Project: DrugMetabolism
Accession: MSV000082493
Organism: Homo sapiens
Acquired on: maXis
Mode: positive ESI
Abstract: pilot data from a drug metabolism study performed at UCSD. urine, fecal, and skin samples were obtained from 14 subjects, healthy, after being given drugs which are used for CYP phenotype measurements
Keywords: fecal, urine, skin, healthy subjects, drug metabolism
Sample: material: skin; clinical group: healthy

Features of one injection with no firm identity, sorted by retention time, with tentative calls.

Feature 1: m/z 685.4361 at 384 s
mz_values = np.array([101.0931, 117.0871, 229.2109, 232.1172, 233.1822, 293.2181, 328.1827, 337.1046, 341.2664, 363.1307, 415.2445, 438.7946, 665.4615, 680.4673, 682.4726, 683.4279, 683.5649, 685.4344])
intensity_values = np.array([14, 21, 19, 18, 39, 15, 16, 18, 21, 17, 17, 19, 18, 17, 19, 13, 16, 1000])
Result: Composition C42H63NaO4P+; not identified further. Another ion of the same compound would help confirm this.

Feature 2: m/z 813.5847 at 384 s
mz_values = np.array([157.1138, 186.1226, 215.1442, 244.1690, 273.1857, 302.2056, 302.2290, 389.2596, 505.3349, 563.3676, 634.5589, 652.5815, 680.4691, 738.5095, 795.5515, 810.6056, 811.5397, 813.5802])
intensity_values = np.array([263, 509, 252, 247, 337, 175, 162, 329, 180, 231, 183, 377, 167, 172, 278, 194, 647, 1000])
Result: Best ion formula, uncertain: C47H83NaO7P+. Another ion of the same compound would help confirm this. (p = 0.58)

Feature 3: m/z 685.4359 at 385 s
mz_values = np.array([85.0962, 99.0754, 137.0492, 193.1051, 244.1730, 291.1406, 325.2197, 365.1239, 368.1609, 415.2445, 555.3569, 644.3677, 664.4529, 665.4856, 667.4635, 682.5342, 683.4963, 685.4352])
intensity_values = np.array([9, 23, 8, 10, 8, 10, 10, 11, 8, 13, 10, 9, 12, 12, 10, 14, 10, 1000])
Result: Composition C42H63NaO4P+; not identified further. Another ion of the same compound would help confirm this.

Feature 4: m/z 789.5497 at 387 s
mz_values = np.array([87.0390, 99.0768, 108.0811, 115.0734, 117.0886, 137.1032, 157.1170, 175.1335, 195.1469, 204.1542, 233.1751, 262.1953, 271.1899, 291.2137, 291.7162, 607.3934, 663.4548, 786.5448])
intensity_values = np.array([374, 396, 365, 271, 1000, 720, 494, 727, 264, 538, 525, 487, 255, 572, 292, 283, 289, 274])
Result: Best ion formula, uncertain: C46H78O8P+. Another ion of the same compound would help confirm this. Much of the strong signal is not assigned to this ion.

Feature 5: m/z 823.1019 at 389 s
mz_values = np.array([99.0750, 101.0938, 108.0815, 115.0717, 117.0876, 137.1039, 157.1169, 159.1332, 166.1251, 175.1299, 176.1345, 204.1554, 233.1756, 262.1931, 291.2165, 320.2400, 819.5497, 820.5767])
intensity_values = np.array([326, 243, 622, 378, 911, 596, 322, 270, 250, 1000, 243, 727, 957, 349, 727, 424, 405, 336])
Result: Fragments with one fitting formula: 108.0815 C7H10N+.

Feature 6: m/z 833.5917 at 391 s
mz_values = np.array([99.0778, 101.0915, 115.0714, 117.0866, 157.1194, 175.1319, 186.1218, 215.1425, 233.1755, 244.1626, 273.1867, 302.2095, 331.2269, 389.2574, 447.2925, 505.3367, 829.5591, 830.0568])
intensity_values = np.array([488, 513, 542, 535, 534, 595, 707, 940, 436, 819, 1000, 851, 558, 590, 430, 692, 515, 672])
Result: Best ion formula, uncertain: C48H83NO8P+. The selected precursor is its M+1 isotope peak.

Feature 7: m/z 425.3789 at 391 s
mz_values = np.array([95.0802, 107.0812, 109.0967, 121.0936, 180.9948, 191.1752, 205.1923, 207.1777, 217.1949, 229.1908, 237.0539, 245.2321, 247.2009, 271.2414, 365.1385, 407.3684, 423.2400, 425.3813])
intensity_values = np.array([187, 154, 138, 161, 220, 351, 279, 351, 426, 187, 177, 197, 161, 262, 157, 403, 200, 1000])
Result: Neutral losses: H2O to 407.3684.

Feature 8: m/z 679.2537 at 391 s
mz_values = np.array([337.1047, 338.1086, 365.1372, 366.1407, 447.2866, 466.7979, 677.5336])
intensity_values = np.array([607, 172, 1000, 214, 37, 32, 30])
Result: Tentative formulas, best first: C33H43O15+ (score 0.14, explains 70%).

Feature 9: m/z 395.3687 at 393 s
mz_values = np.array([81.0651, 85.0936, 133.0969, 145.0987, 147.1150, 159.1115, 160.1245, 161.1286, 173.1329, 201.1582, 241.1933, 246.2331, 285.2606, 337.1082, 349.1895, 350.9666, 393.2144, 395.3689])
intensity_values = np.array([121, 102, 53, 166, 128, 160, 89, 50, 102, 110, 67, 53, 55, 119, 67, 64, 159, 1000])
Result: Best ion formula, uncertain: C29H47+. This scan alone may not settle the call.

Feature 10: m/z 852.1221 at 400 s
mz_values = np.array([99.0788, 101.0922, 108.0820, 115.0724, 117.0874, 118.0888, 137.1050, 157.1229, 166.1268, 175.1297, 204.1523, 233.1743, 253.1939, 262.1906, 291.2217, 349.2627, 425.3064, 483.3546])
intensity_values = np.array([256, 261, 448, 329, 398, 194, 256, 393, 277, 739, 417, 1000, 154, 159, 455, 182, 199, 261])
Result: Fragments with one fitting formula: 157.1229 C9H17O2+, 108.0820 C7H10N+.

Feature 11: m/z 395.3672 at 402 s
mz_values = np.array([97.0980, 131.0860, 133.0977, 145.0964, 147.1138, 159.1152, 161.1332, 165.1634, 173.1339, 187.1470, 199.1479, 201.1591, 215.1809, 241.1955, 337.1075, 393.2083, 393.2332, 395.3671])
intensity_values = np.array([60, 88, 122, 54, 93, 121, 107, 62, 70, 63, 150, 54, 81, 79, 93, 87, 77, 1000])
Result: Best ion formula, uncertain: C29H47+. This scan alone may not settle the call.

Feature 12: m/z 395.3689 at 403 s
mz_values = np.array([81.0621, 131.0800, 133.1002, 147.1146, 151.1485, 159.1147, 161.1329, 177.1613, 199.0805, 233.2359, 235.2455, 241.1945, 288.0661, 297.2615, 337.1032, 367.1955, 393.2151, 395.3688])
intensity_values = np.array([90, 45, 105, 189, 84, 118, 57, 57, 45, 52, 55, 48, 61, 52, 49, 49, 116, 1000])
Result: Best ion formula, uncertain: C29H47+. This scan alone may not settle the call.

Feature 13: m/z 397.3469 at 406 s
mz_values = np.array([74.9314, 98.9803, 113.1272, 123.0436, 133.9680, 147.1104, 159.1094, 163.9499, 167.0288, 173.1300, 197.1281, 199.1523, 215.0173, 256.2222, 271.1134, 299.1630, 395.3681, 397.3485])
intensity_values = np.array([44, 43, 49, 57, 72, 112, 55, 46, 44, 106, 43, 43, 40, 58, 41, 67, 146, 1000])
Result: Best ion formula, uncertain: C28H45O+. This scan alone may not settle the call.

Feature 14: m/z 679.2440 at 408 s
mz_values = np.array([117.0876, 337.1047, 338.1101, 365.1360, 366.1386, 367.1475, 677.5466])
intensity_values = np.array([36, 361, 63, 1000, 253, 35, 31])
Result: No confident match or formula.

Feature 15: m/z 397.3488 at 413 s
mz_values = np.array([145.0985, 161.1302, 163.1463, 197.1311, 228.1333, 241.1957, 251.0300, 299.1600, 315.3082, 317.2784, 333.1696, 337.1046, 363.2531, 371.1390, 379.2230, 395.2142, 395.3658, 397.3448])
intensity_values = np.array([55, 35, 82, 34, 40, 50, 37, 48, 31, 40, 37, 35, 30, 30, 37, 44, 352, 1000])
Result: Composition C28H45O+; not identified further. This scan alone may not settle the call.

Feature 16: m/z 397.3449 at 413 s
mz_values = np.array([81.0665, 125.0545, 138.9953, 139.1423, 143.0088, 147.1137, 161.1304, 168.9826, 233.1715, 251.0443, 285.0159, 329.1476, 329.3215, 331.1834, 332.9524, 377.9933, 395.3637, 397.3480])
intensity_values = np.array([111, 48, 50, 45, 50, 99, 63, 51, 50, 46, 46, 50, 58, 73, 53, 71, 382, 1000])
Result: Composition C28H45O+; not identified further. This scan alone may not settle the call.

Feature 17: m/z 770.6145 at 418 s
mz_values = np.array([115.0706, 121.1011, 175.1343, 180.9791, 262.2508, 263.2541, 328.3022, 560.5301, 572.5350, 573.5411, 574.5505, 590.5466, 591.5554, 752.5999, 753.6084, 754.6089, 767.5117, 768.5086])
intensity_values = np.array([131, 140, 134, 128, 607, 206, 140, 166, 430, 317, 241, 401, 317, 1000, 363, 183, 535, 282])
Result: Fragments: 752.5999 C44H82NO8+, 262.2508 C18H32N+. C44H84NO9+; most likely C44H83NO9 as [M+H]+. No structure assigned. (p = 0.75)

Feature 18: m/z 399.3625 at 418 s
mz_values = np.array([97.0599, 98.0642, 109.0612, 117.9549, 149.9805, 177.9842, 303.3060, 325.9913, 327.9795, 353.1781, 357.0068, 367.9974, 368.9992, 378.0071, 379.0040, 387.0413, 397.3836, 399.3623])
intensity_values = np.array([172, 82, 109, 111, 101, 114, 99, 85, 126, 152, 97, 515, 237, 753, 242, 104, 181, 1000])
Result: Best ion formula, uncertain: C28H47O+. This scan alone may not settle the call. Much of the strong signal is not assigned to this ion.

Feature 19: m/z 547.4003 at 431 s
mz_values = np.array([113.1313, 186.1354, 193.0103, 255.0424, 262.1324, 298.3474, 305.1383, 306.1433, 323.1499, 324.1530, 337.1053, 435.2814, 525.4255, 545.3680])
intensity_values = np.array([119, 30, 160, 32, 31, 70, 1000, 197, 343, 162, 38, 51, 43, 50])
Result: Peaks explained: 323.1499 C17H23O6+, 305.1383 C17H21O5+, 193.0103 C9H5O5+. C33H55O6+; most likely C33H54O6 as [M+H]+. No structure assigned. Class: Benzene and substituted derivatives. (p = 0.94).
Ranked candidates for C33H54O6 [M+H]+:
  0.30 Tris(2-ethylhexyl)trimellitate, CCCCC(CC)COC(=O)c1ccc(C(=O)OCC(CC)CCCC)c(C(=O)OCC(CC)CCCC)c1
  0.14 trioctyl benzene-1,2,4-tricarboxylate, CCCCCCCCOC(=O)c1ccc(C(=O)OCCCCCCCC)c(C(=O)OCCCCCCCC)c1
  0.09 tris(6-methylheptyl) benzene-1,2,4-tricarboxylate, CC(C)CCCCCOC(=O)c1ccc(C(=O)OCCCCCC(C)C)c(C(=O)OCCCCCC(C)C)c1
  0.04 trioctan-2-yl benzene-1,2,4-tricarboxylate, CCCCCCC(C)OC(=O)c1ccc(C(=O)OC(C)CCCCCC)c(C(=O)OC(C)CCCCCC)c1
  0.43 other

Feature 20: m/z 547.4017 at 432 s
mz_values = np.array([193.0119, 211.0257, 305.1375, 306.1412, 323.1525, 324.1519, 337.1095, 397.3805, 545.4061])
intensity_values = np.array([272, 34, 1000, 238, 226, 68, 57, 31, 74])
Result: Tentatively Tris(2-ethylhexyl)trimellitate, CCCCC(CC)COC(=O)c1ccc(C(=O)OCC(CC)CCCC)c(C(=O)OCC(CC)CCCC)c1 or a related isomer (C33H54O6, [M+H]+). This scan alone may not settle the call. (p = 0.54).
Ranked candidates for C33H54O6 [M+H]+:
  0.34 Tris(2-ethylhexyl)trimellitate, CCCCC(CC)COC(=O)c1ccc(C(=O)OCC(CC)CCCC)c(C(=O)OCC(CC)CCCC)c1
  0.15 trioctyl benzene-1,2,4-tricarboxylate, CCCCCCCCOC(=O)c1ccc(C(=O)OCCCCCCCC)c(C(=O)OCCCCCCCC)c1
  0.04 CCCCCC(C)COC(=O)c1ccc(C(=O)OCCC(C)CCCC)c(C(=O)OCCCCC(C)CC)c1
  0.04 tris(2-methylheptyl) benzene-1,2,4-tricarboxylate, CCCCCC(C)COC(=O)c1ccc(C(=O)OCC(C)CCCCC)c(C(=O)OCC(C)CCCCC)c1
  0.43 other

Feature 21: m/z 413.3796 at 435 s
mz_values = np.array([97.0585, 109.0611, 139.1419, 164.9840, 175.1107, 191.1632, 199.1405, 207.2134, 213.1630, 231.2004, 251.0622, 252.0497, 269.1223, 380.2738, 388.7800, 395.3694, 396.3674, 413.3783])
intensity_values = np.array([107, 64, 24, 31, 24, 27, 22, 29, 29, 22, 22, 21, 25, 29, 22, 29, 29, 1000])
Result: Best ion formula, uncertain: C29H49O+. This scan alone may not settle the call.

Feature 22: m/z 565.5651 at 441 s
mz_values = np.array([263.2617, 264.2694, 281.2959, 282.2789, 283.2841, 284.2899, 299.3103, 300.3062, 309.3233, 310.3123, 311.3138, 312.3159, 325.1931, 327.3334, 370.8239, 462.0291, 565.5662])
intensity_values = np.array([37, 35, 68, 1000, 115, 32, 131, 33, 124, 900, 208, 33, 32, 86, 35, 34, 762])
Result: Fragments: 310.3123 C20H40NO+, 309.3233 C20H41N2+, 282.2789 C18H36NO+. Likely N-[2-(hexadecanoylamino)ethyl]octadecanamide, CCCCCCCCCCCCCCCCCC(=O)NCCNC(=O)CCCCCCCCCCCCCCC or a close isomer (C36H72N2O2, [M+H]+). (p = 0.71).
Ranked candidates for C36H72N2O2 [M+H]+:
  0.71 N-[2-(hexadecanoylamino)ethyl]octadecanamide, CCCCCCCCCCCCCCCCCC(=O)NCCNC(=O)CCCCCCCCCCCCCCC
  0.29 other

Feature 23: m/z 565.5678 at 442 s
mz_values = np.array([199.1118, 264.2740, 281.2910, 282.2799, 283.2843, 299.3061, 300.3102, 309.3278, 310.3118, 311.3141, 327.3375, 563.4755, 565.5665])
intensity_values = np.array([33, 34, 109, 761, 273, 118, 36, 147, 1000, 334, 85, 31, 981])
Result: Likely N-[2-(hexadecanoylamino)ethyl]octadecanamide, CCCCCCCCCCCCCCCCCC(=O)NCCNC(=O)CCCCCCCCCCCCCCC or a close isomer (C36H72N2O2, [M+H]+). (p = 0.72).
Ranked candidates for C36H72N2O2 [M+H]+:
  0.72 N-[2-(hexadecanoylamino)ethyl]octadecanamide, CCCCCCCCCCCCCCCCCC(=O)NCCNC(=O)CCCCCCCCCCCCCCC
  0.28 other

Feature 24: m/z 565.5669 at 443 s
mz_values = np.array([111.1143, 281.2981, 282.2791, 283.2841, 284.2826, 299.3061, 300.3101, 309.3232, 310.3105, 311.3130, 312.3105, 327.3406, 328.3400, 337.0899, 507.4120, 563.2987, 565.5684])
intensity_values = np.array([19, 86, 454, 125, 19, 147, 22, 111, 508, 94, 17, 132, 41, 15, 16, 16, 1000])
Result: Fragment formulas: 310.3105 C20H40NO+, 309.3232 C20H41N2+, 299.3061 C18H39N2O+, 282.2791 C18H36NO+. Likely N-[2-(hexadecanoylamino)ethyl]octadecanamide, CCCCCCCCCCCCCCCCCC(=O)NCCNC(=O)CCCCCCCCCCCCCCC or a close isomer (C36H72N2O2, [M+H]+). (p = 0.72).
Ranked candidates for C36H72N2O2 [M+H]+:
  0.72 N-[2-(hexadecanoylamino)ethyl]octadecanamide, CCCCCCCCCCCCCCCCCC(=O)NCCNC(=O)CCCCCCCCCCCCCCC
  0.28 other

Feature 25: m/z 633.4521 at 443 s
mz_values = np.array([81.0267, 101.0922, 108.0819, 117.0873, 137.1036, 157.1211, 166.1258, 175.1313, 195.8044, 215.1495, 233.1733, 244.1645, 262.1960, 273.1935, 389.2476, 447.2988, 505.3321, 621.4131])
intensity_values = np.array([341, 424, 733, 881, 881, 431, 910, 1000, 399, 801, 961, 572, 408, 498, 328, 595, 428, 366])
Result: Fragments with one fitting formula: 108.0819 C7H10N+.
